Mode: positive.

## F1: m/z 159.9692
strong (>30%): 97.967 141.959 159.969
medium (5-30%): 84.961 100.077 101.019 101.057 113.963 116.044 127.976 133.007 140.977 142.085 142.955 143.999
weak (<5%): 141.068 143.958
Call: Tentative composition C4H2NO4S+. This scan alone may not settle the call. RT = 0.6 min

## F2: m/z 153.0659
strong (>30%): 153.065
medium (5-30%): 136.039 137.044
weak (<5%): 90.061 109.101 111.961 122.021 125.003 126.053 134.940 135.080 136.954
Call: [M+H]+ of C7H8N2O2; best candidate, uncertain: N1-Methyl-4-pyridone-3-carboxamide, Cn1ccc(=O)c(C(N)=O)c1. RT = 0.7 min

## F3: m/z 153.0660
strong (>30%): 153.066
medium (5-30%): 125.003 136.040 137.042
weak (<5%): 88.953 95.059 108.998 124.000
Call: [M+H]+ of C7H8N2O2; best candidate, uncertain: N1-Methyl-4-pyridone-3-carboxamide, Cn1ccc(=O)c(C(N)=O)c1. RT = 0.4 min

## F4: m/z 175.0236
strong (>30%): 129.018 [C5H5O4+ (CH2O2 lost)] 139.003 157.012 [C6H5O5+ (H2O lost)]
medium (5-30%): 76.042 82.028 99.080 101.025 [C4H5O3+ (C2H2O3 lost)] 111.008 [C5H3O3+ (CH2O2 + H2O lost)] 111.045 130.065 139.100 147.030 157.062 157.099 158.074 159.026
weak (<5%): 134.079 139.995
Call: [M+H-H2O]+ of C6H8O7; best candidate, uncertain: Citric acid, O=C(O)CC(O)(CC(=O)O)C(=O)O. (p = 0.62). RT = 0.4 min.
Ranked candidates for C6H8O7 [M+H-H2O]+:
- Citric acid, O=C(O)CC(O)(CC(=O)O)C(=O)O: 62%
- 2-(dioxiran-3-ylmethyl)-2-hydroxybutanedioic acid, O=C(O)CC(O)(CC1OO1)C(=O)O: 7%
- 2-[(3R)-3,5,5-trihydroxy-2-oxooxolan-3-yl]acetic acid, O=C(O)CC1(O)CC(O)(O)OC1=O: 5%
- other: 26%

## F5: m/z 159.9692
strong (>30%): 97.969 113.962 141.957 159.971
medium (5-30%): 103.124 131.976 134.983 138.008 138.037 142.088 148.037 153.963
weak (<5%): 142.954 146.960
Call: Reads as inorganic or metal-containing ion. (p = 0.80). RT = 0.7 min

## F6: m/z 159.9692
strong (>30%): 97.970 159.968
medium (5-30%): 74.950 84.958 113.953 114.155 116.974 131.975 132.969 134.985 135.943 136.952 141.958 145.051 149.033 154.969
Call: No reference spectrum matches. No confident formula. Mass differences fit H2O to 141.958, CO to 131.975. RT = 0.8 min

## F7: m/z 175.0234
strong (>30%): 129.017 [C5H5O4+ (CH2O2 lost)] 139.004 147.028 [C5H7O5+ (CO lost)] 157.013 [C6H5O5+ (H2O lost)]
medium (5-30%): 76.040 96.046 111.008 [C5H3O3+ (CH2O2 + H2O lost)] 114.063 114.999 116.046 128.994 130.087 134.042 141.024 147.987 148.035 156.967 158.012 158.079 159.053 166.986 175.021
Call: [M+H-H2O]+ of C6H8O7; best candidate, uncertain: Citric acid, O=C(O)CC(O)(CC(=O)O)C(=O)O. This scan alone may not settle the call. (p = 0.59). RT = 0.4 min.
Ranked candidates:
- Citric acid, O=C(O)CC(O)(CC(=O)O)C(=O)O as [M+H-H2O]+: 59%
- Aconitic acid, O=C(O)C=C(CC(=O)O)C(=O)O as [M+H]+: 6%
- other: 35%

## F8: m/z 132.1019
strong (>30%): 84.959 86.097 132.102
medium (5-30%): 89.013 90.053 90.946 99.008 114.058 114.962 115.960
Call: C6H14NO2+; most likely C6H13NO2 as [M+H]+. No structure assigned. RT = 0.6 min

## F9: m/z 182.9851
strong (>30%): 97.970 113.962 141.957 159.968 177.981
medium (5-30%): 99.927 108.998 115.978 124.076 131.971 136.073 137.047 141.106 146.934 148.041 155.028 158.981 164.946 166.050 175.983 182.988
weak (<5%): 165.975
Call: Reads as inorganic or metal-containing ion. (p = 0.80). RT = 0.5 min

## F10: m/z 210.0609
strong (>30%): 129.018 [C5H5O4+ (CH7NO3 lost)] 147.029 [C5H7O5+ (CH5NO2 lost)] 175.023 [C6H7O6+ (H2O + NH3 lost)] 193.035 [C6H9O7+ (NH3 lost)] 210.060 [C6H12NO7+ precursor]
medium (5-30%): 86.057 105.033 111.008 [C5H3O3+ (CH9NO4 lost)] 111.983 125.037 130.024 138.977 139.005 149.059 150.047 157.012 [C6H5O5+ (2 H2O + NH3 lost)] 164.061 172.937 181.981 191.040 192.990 193.152
Call: The ion is C6H12NO7+. This scan alone may not settle the call. (p = 0.98). RT = 0.4 min.
Ranked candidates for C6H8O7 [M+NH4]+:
- Citric acid, O=C(O)CC(O)(CC(=O)O)C(=O)O: 17%
- other: 83%

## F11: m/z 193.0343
strong (>30%): 129.019 [C5H5O4+ (CH2O2 + H2O lost)] 139.002 147.031 157.012 [C6H5O5+ (2 H2O lost)] 175.023 [C6H7O6+ (H2O lost)]
medium (5-30%): 86.096 87.007 [C3H3O3+ (C3H6O4 lost)] 111.005 114.951 115.004 [C4H3O4+ (C2H6O3 lost)] 132.067 132.103 140.007 141.068 148.033 150.058 158.005 159.066 163.943 169.004 176.029 180.988
Call: [M+H]+ of C6H8O7; best candidate, uncertain: Citric acid, O=C(O)CC(O)(CC(=O)O)C(=O)O. This scan alone may not settle the call. (p = 0.58). RT = 0.4 min.
Ranked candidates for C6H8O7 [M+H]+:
- Citric acid, O=C(O)CC(O)(CC(=O)O)C(=O)O: 58%
- Isocitric acid, O=C(O)CC(C(=O)O)C(O)C(=O)O: 4%
- 2-(dioxiran-3-ylmethyl)-2-hydroxybutanedioic acid, O=C(O)CC(O)(CC1OO1)C(=O)O: 3%
- 3,5,6-trihydroxy-4-oxooxane-2-carboxylic acid, O=C1C(O)C(O)OC(C(=O)O)C1O: 3%
- 1-hydroxypropane-1,1,3-tricarboxylic acid, O=C(O)CCC(O)(C(=O)O)C(=O)O: 3%
- other: 29%

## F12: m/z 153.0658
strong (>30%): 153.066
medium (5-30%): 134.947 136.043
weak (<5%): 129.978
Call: The ion is C7H9N2O2+. RT = 0.7 min

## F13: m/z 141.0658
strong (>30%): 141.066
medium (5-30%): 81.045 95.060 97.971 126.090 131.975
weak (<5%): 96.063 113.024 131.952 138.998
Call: [M+H]+ of C6H8N2O2; best candidate, uncertain: Methylimidazoleacetic acid, Cn1cnc(CC(=O)O)c1. RT = 0.4 min

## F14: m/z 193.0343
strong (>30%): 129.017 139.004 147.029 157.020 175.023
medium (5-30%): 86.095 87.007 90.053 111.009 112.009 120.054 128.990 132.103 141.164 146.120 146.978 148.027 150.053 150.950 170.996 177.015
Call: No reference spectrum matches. No confident formula. Mass differences fit H2O to 175.023, CH2O2 to 147.029, 3 H2O to 139.004, CH2O2 + H2O to 129.017. RT = 0.5 min

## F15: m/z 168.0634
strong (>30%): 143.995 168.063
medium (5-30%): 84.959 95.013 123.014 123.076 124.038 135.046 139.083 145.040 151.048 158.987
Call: The ion is C6H11NNaO3+. Another ion of the same compound would help confirm this. RT = 0.8 min

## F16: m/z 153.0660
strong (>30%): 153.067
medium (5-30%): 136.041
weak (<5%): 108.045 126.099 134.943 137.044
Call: The ion is C7H9N2O2+. This scan alone may not settle the call. RT = 0.7 min

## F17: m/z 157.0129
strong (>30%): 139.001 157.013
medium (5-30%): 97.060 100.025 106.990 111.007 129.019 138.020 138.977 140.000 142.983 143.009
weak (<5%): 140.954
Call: The ion is C6H5O5+. This scan alone may not settle the call. RT = 0.5 min

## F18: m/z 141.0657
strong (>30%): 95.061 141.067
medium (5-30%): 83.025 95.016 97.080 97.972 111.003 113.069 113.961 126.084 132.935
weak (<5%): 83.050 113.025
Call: C6H9N2O2+; most likely C6H8N2O2 as [M+H]+. No structure assigned. RT = 0.4 min

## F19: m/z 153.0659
strong (>30%): 136.039 [C7H6NO2+ (NH3 lost)] 153.065 [C7H9N2O2+ precursor]
medium (5-30%): 93.117
weak (<5%): 84.047 111.008 112.991 119.991 127.037 132.011 135.046 140.979
Call: [M+H]+ of C7H8N2O2; best candidate, uncertain: N1-Methyl-4-pyridone-3-carboxamide, Cn1ccc(=O)c(C(N)=O)c1. (p = 0.61). RT = 0.4 min.
Ranked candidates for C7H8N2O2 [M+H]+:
- N1-Methyl-4-pyridone-3-carboxamide, Cn1ccc(=O)c(C(N)=O)c1: 61%
- 2,5-dihydroxybenzenecarboximidamide, N=C(N)c1cc(O)ccc1O: 6%
- other: 33%

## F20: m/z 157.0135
strong (>30%): 139.002 157.012 [C6H5O5+ precursor]
medium (5-30%): 98.050 111.008 [C5H3O3+ (CH2O2 lost)] 113.023 [C5H5O3+ (CO2 lost)] 115.082 125.964 140.031 141.101
Call: C6H5O5+; most likely C6H4O5 as [M+H]+. No structure assigned. (p = 0.88). RT = 0.6 min.
Ranked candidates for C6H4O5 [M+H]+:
- 4,7-dioxo-1,3-dioxepine-2-carbaldehyde, O=CC1OC(=O)C=CC(=O)O1: 11%
- furo[3,4-d][1,3]dioxole-4-carboxylic acid, O=C(O)c1occ2c1OCO2: 4%
- other: 85%

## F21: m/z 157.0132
strong (>30%): 111.007 [C5H3O3+ (CH2O2 lost)] 139.003 157.015 [C6H5O5+ precursor]
medium (5-30%): 78.997 97.993 110.913 110.981 112.007 124.998 131.037 140.004 146.014 153.000
weak (<5%): 138.057
Call: C6H5O5+; most likely C6H4O5 as [M+H]+. No structure assigned. This scan alone may not settle the call. (p = 0.92). RT = 0.5 min.
Ranked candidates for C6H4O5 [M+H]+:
- 2-hydroxy-6-oxopyran-4-carboxylic acid, O=C(O)c1cc(O)oc(=O)c1: 12%
- 3-hydroxy-4-oxopyran-2-carboxylic acid, O=C(O)c1occc(=O)c1O: 4%
- 5-hydroxy-4-oxopyran-3-carboxylic acid, O=C(O)c1cocc(O)c1=O: 3%
- other: 81%

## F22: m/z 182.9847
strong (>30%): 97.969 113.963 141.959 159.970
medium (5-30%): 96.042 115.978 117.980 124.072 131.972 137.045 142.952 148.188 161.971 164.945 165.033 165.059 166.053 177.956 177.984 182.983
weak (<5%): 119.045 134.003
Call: Reads as inorganic or metal-containing ion. (p = 0.80). RT = 0.5 min

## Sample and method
Organism: Mus musculus
Instrument: Bruker impact HD (Q-TOF)
Preparation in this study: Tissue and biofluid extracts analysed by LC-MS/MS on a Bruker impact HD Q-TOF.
Time: embryonic day 17.5
Treatment: poly(I:C) (maternal immune stimulation)
Material: urine
Dataset: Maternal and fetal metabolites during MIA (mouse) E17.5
